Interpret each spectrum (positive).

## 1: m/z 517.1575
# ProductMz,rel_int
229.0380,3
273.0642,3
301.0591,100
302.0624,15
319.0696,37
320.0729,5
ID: Candidate ion formulas, none certain: C26H26N2NaO8+ (score 0.10, explains 97%). Retention 2.4 min.

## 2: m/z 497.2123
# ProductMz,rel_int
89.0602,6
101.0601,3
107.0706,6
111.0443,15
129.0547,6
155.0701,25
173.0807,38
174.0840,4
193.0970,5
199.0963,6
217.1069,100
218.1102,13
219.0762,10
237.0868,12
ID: Likely magnesium adduct ion: MgC17H37N4O9S+. A better scan would help confirm this. Confidence 0.80. Retention 2.4 min.

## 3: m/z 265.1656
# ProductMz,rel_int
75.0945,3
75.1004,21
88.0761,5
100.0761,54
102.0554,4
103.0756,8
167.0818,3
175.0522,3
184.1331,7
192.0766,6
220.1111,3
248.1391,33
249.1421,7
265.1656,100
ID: C13H21N4O2+; most likely C13H20N4O2 as [M+H]+. No structure assigned. Class: Benzene and substituted derivatives. Confidence 0.72. Retention 2.3 min.
Annotated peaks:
265.1656: C13H21N4O2+ precursor
248.1391: C13H18N3O2+ (NH3 lost)
192.0766: C9H10N3O2+ (C4H11N lost)
184.1331: C10H18NO2+ (C3H3N3 lost)
167.0818: C8H11N2O2+ (C5H10N2 lost)
103.0756: C5H11O2+
102.0554: C4H8NO2+
100.0761: C5H10NO+
88.0761: C4H10NO+

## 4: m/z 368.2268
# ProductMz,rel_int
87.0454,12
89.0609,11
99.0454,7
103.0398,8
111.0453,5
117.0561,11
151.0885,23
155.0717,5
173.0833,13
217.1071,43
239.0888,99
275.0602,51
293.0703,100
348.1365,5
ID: Low-mass fragments fit 103.0398 C4H7O3+, 99.0454 C5H7O2+, 89.0609 C4H9O2+, 87.0454 C4H7O2+. Retention 2.4 min.

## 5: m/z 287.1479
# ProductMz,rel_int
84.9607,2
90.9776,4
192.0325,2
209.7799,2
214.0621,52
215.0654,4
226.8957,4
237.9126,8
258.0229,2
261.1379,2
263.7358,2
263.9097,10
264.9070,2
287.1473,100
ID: Tentative composition C13H20N4NaO2+. Another ion of the same compound would help confirm this. Retention 2.3 min.

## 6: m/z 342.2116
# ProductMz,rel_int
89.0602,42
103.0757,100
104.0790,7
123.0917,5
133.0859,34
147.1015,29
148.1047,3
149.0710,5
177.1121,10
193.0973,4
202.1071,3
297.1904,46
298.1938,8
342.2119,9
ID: Tentatively COCCOCCOCCOCCOCCOCCOC=O or a related isomer (C14H28O8, [M+NH4]+). Confidence 0.51. Retention 2.5 min.
Annotated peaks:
342.2119: C14H32NO8+ precursor
297.1904: C13H29O7+ (CH3NO lost)
177.1121: C8H17O4+
147.1015: C7H15O3+
103.0757: C5H11O2+
89.0602: C4H9O2+
Possible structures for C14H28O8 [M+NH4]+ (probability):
COCCOCCOCCOCCOCCOCCOC=O, p=0.33
something else, p=0.67

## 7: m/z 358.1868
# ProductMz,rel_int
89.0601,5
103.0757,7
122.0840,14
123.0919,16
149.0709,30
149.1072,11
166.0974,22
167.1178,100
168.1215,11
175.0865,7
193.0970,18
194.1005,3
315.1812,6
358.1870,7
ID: C18H24N5O3+; most likely C18H23N5O3 as [M+H]+. No structure assigned. Confidence 0.86. Retention 2.5 min.
Annotated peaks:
358.1870: C18H24N5O3+ precursor
315.1812: C17H23N4O2+ (HNCO lost)
193.0970: C10H13N2O2+
175.0865: C10H11N2O+
167.1178: C9H15N2O+
166.0974: C8H12N3O+
149.1072: C9H13N2+
149.0709: C8H9N2O+
123.0919: C7H11N2+
122.0840: C7H10N2+•
103.0757: C5H11O2+

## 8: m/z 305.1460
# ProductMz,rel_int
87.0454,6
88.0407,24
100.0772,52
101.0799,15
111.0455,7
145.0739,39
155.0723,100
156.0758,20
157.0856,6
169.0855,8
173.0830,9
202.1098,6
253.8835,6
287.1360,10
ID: Candidate ion formulas, none certain: C11H21N4O6+ (score 0.17, explains 75%). Mass differences fit H2O to 287.1360. Low-mass fragments fit 100.0772 C5H10NO+, 88.0407 C3H6NO2+, 87.0454 C4H7O2+. Retention 2.3 min.

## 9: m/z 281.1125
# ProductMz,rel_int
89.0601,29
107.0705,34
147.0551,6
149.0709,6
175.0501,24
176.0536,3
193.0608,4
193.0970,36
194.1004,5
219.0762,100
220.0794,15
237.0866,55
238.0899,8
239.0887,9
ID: Candidate ion formulas, none certain: C13H17N2O5+ (score 0.50, explains 74%). Low-mass fragments fit 107.0705 C4H11O3+, 89.0601 C4H9O2+. Retention 2.4 min.

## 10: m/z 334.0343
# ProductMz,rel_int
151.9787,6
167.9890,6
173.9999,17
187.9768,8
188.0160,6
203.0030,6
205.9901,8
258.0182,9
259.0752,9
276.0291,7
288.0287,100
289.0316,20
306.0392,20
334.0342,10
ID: Likely iron adduct ion: FeC11H18O8+. Confidence 0.80. Retention 2.5 min.

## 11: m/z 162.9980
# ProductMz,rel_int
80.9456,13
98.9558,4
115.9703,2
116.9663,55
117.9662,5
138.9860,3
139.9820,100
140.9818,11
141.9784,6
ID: Likely inorganic or metal-containing ion. Confidence 0.80. Retention 2.2 min.

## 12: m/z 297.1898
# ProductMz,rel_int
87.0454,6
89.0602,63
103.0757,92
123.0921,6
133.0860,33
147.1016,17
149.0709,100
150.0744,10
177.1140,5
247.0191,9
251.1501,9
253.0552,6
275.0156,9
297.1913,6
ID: Ion formula C13H29O7+; adduct and structure open. Confidence 1.00. Retention 2.5 min.
Annotated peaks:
297.1913: C13H29O7+ precursor
251.1501: C11H23O6+ (C2H6O lost)
177.1140: C8H17O4+
147.1016: C7H15O3+
103.0757: C5H11O2+
89.0602: C4H9O2+
87.0454: C4H7O2+

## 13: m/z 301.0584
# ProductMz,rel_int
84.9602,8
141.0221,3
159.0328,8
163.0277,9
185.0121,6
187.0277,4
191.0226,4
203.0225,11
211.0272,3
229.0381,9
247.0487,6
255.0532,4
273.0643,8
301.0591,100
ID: Likely metal adduct ion. Confidence 0.79. Retention 2.5 min.

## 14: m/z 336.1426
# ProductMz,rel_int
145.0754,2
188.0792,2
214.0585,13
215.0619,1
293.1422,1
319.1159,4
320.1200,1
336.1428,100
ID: C16H19N5NaO2+; most likely C16H19N5O2 as [M+Na]+. No structure assigned. Confidence 0.82. Retention 2.2 min.
Annotated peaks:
336.1428: C16H19N5NaO2+ precursor
319.1159: C16H16N4NaO2+ (NH3 lost)
214.0585: C9H9N3NaO2+
188.0792: C8H11N3NaO+
145.0754: C9H9N2+

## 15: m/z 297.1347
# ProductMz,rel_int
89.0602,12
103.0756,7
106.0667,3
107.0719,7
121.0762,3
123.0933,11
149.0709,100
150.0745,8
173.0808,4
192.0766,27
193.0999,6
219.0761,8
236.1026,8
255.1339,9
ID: Tentative composition C16H17N4O2+. Another ion of the same compound would help confirm this. Confidence 0.71. Retention 2.2 min.
Annotated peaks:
192.0766: C9H10N3O2+
149.0709: C8H9N2O+
103.0756: C5H11O2+

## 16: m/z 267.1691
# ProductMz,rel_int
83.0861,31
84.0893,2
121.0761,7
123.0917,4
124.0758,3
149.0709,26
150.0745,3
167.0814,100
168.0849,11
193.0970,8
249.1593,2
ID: Tentative composition C14H23N2O3+. Confidence 0.86. Retention 2.5 min.
Annotated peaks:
193.0970: C10H13N2O2+ (C4H10O lost)
167.0814: C8H11N2O2+
149.0709: C8H9N2O+
123.0917: C7H11N2+
121.0761: C7H9N2+
83.0861: C6H11+

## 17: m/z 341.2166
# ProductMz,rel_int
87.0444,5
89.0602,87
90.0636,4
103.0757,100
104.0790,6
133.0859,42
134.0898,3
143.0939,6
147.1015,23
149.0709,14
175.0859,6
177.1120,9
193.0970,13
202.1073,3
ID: Tentatively COCCOCCOCCOCCOCCOCCOCCO or a related isomer (C15H32O8, [M+H]+). Confidence 0.52. Retention 2.2 min.
Annotated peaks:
177.1120: C8H17O4+
147.1015: C7H15O3+
103.0757: C5H11O2+
89.0602: C4H9O2+
87.0444: C4H7O2+
Possible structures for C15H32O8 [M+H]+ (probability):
COCCOCCOCCOCCOCCOCCOCCO, p=0.40
something else, p=0.60

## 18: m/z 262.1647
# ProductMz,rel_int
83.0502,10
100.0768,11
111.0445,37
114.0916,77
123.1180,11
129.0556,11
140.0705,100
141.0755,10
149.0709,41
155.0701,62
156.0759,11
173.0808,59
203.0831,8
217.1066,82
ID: Candidate ion formulas, none certain: C12H24NO5+ (score 0.62, explains 64%). Assuming C12H24NO5+: peaks explained: 217.1066 C10H17O5+, 173.0808 C8H13O4+, 129.0556 C6H9O3+, 123.1180 C9H15+, 111.0445 C6H7O2+, 83.0502 C5H7O+. Mass differences fit C2H7N to 217.1066. Retention 2.5 min.

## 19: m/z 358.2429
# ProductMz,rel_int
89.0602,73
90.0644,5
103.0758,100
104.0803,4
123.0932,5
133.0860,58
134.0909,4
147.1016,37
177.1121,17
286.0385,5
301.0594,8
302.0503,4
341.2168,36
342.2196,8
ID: Likely COCCOCCOCCOCCOCCOCCOCCO (C15H32O8, [M+NH4]+). Confidence 0.76. Retention 2.4 min.
Annotated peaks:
341.2168: C15H33O8+ (NH3 lost)
177.1121: C8H17O4+
147.1016: C7H15O3+
103.0758: C5H11O2+
89.0602: C4H9O2+
Possible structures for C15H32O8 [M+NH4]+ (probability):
COCCOCCOCCOCCOCCOCCOCCO, p=0.76
something else, p=0.24

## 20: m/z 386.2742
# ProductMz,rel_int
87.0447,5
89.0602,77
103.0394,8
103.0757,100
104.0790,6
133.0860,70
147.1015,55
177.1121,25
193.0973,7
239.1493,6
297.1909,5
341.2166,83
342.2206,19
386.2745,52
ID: Tentative composition C17H40NO8+. Confidence 0.59. Retention 2.3 min.
Annotated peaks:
386.2745: C17H40NO8+ precursor
341.2166: C15H33O8+ (C2H7N lost)
297.1909: C13H29O7+ (C4H11NO lost)
239.1493: C10H23O6+
177.1121: C8H17O4+
147.1015: C7H15O3+
103.0757: C5H11O2+
103.0394: C4H7O3+
89.0602: C4H9O2+
87.0447: C4H7O2+

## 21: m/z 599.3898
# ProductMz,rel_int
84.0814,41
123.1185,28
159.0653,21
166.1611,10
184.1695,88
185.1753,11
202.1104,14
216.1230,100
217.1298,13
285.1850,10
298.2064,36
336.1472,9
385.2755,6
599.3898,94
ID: Tentative composition C31H55N2O9+. Confidence 0.67. Retention 2.2 min.
Annotated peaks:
599.3898: C31H55N2O9+ precursor
298.2064: C19H26N2O+•
285.1850: C19H25O2+
216.1230: C10H18NO4+
202.1104: C12H14N2O+•
184.1695: C11H22NO+
159.0653: C7H11O4+
84.0814: C5H10N+

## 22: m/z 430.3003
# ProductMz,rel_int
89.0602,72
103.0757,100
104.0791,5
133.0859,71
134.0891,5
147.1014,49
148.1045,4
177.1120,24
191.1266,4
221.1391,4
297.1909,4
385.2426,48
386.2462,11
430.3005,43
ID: Mass differences fit C2H7N to 385.2426. Low-mass fragments fit 89.0602 C4H9O2+. Retention 2.4 min.

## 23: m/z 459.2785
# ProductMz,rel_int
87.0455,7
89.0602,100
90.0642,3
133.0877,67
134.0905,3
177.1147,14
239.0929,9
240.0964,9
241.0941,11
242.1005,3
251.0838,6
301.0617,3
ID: Likely decaethylene glycol, OCCOCCOCCOCCOCCOCCOCCOCCOCCOCCO (C20H42O11, [M+H]+). A better scan would help confirm this. Confidence 0.79. Retention 2.4 min.
Annotated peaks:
241.0941: C8H17O8+
239.0929: C12H15O5+
89.0602: C4H9O2+
87.0455: C4H7O2+
Possible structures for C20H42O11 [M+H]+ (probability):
decaethylene glycol, OCCOCCOCCOCCOCCOCCOCCOCCOCCOCCO, p=0.79
something else, p=0.21

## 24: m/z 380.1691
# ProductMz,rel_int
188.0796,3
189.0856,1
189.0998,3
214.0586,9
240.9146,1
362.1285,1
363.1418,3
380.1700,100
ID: C18H23N5NaO3+; most likely C18H23N5O3 as [M+Na]+. No structure assigned. Another ion of the same compound would help confirm this. Confidence 0.76. Retention 2.2 min.
Annotated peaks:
380.1700: C18H23N5NaO3+ precursor
363.1418: C18H20N4NaO3+ (NH3 lost)
214.0586: C9H9N3NaO2+

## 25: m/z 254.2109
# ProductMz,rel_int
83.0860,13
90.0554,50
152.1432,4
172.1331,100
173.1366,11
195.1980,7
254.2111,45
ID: Tentative composition C15H28NO2+. Confidence 0.55. Retention 2.4 min.
Annotated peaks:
254.2111: C15H28NO2+ precursor
172.1331: C9H18NO2+ (C6H10 lost)
90.0554: C3H8NO2+
83.0860: C6H11+

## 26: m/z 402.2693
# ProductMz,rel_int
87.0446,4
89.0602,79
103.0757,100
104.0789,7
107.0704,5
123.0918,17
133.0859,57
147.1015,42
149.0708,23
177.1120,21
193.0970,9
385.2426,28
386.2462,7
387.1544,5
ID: Likely COCCOCCOCCOCCOCCOCCOCCOCCO (C17H36O9, [M+NH4]+). Class: Organooxygen compounds. Confidence 0.76. Retention 2.5 min.
Annotated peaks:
385.2426: C17H37O9+ (NH3 lost)
177.1120: C8H17O4+
147.1015: C7H15O3+
107.0704: C4H11O3+
103.0757: C5H11O2+
89.0602: C4H9O2+
87.0446: C4H7O2+
Possible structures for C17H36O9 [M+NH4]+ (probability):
COCCOCCOCCOCCOCCOCCOCCOCCO, p=0.76
something else, p=0.24

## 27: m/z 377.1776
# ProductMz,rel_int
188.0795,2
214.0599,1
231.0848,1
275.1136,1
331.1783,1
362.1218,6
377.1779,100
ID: Ion formula C15H30NaO9+; adduct and structure open. Another ion of the same compound would help confirm this. Retention 2.3 min.

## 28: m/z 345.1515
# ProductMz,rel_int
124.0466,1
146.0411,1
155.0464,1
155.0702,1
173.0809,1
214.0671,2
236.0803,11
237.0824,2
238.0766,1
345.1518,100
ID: Tentative composition C14H26NaO8+. A better scan would help confirm this. Retention 2.4 min.

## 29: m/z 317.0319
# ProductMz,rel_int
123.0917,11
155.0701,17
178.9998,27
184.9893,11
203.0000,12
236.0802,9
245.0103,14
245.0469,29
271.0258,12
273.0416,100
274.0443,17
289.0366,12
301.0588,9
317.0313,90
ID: Mass differences fit CO to 289.0366, CO2 to 273.0416, CH2O2 to 271.0258, C5H8O4 to 184.9893. Retention 2.4 min.

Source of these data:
Organism or sample type: Homo sapiens
Instrument: Q Exactive
Preparation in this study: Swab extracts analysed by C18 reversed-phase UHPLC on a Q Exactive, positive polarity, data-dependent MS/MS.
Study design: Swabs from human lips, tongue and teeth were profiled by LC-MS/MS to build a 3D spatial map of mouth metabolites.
Method: C18 RP-UHPLC, Q Exactive, positive mode
Material: mouth swab
Dataset: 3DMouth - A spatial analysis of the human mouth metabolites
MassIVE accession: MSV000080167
